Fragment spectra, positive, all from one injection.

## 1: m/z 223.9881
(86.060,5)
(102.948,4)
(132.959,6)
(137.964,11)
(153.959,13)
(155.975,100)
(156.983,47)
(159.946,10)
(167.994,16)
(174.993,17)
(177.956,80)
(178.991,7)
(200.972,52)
Likely inorganic or metal-containing ion. Eluted at 4.8 min.

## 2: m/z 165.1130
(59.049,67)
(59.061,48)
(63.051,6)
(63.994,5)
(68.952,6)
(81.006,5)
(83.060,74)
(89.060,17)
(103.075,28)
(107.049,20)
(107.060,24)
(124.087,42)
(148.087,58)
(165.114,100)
Ion formula C7H17O4+; adduct and structure open. Eluted at 4.8 min.

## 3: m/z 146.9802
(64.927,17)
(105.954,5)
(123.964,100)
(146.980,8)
Probably not a sample metabolite as such: magnesium adduct ion, MgC2H4N2O2Cl+. Eluted at 4.8 min.

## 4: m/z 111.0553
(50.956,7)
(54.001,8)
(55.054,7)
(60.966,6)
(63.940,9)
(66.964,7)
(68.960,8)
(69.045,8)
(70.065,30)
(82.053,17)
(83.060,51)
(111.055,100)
Ion formula probably C5H7N2O+. This spectrum alone may not be enough to confirm it. Eluted at 4.8 min.
Ranked candidates for C5H6N2O [M+H]+: Imidazole-4-acetaldehyde, O=CCc1c[nH]cn1, p=48% | not listed, p=52%
Annotated peaks: 111.055 = C5H7N2O+ precursor | 83.060 = C4H7N2+ loss of CO | 69.045 = C3H5N2+ loss of C2H2O | 55.054 = C4H7+ loss of CN2O

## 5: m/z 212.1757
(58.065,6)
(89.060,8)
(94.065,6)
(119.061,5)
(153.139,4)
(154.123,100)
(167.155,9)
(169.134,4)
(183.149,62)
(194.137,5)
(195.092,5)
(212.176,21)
Ion formula probably C11H22N3O+. Eluted at 4.8 min.
Annotated peaks: 212.176 = C11H22N3O+ precursor | 183.149 = C10H19N2O+ loss of CH3N | 169.134 = C9H17N2O+ loss of C2H5N | 167.155 = C10H19N2+ loss of CH3NO | 154.123 = C9H16NO+ loss of C2H6N2 | 153.139 = C9H17N2+ loss of C2H5NO | 94.065 = C6H8N+ | 58.065 = C3H8N+

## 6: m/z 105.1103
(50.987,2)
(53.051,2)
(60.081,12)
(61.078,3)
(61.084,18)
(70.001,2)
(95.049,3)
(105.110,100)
Unknown. Eluted at 4.9 min.

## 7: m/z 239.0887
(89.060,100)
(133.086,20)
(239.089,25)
[M+Na]+ of C10H16O5; best candidate, uncertain: Lactone G (AA-DEG), O=C1CCCCC(=O)OCCOCCO1. Another ion of the same compound would help confirm this. Eluted at 4.9 min.
Annotated peaks: 239.089 = C10H16NaO5+ precursor | 133.086 = C6H13O3+ | 89.060 = C4H9O2+

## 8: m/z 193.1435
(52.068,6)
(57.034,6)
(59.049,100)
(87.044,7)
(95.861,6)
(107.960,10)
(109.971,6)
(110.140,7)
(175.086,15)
By mass alone: 59.049 C3H7O+. Candidate ion formulas, none certain: C9H21O4+ (47% of fragment height). Eluted at 4.9 min.

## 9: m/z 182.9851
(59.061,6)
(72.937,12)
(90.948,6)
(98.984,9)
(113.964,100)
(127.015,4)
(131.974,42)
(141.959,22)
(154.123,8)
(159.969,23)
Likely inorganic or metal-containing ion. Eluted at 5.0 min.

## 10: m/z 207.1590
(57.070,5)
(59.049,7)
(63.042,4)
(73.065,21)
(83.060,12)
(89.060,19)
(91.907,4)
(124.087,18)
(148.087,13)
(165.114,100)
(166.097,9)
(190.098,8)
C10H23O4+; most likely C10H22O4 as [M+H]+. No structure assigned. Eluted at 5.0 min.

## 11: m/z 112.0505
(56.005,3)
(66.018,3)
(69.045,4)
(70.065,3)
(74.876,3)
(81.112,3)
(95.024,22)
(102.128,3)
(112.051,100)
Neutral losses: NH3 to 95.024, HNCO to 69.045. Candidate ion formulas, none certain: C4H6N3O+ (39% of fragment height). The first would be C4H5N3O as [M+H]+. Under C4H6N3O+: main product ions: 95.024 C4H3N2O+, 69.045 C3H5N2+. Eluted at 5.0 min.

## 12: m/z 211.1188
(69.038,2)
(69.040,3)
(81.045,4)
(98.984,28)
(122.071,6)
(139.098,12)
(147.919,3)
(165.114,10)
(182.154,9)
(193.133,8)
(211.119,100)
Ion formula probably C9H15N4O2+. Eluted at 5.0 min.

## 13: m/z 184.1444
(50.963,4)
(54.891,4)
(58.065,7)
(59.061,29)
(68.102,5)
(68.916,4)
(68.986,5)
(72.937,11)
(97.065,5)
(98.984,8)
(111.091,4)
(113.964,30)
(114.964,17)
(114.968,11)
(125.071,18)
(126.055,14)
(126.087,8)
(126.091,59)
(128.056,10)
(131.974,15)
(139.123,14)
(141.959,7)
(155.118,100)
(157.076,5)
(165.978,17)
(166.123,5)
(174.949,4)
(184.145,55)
Ion formula probably C9H18N3O+. Eluted at 5.1 min.
Annotated peaks: 184.145 = C9H18N3O+ precursor | 155.118 = C8H15N2O+ loss of CH3N | 139.123 = C8H15N2+ loss of CH3NO | 126.091 = C7H12NO+ loss of C2H6N2 | 125.071 = C6H9N2O+ loss of C3H9N | 111.091 = C6H11N2+ loss of C3H7NO | 97.065 = C6H9O+ loss of C3H9N3 | 59.061 = C2H7N2+ | 58.065 = C3H8N+

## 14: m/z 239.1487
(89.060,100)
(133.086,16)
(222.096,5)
[M+H]+ of C10H22O6; best candidate, uncertain: pentaethylene glycol, OCCOCCOCCOCCOCCO. Eluted at 5.1 min.
Ranked candidates for C10H22O6 [M+H]+: pentaethylene glycol, OCCOCCOCCOCCOCCO, p=69% | not listed, p=31%
Annotated peaks: 133.086 = C6H13O3+ | 89.060 = C4H9O2+

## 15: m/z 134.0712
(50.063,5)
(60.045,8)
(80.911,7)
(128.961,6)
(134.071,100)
Ion formula probably C7H8N3+. Eluted at 5.2 min.

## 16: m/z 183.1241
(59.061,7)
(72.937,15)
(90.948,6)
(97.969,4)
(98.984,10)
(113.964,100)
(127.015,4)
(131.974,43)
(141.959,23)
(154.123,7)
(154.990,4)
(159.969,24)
Ion formula C8H15N4O+; adduct and structure open. Another ion of the same compound would help confirm this. Some main peaks are unassigned, so the spectrum may be mixed. Eluted at 5.2 min.

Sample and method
Sample origin: Komagataella phaffii
Instrument: Q Exactive HF
Run details: method: HILIC BEH Amide, positive mode, Q Exactive HF, ddMS2
Data set: Komagataella phaffii metabolites BEH Amide 10mM HCOONH4 17min
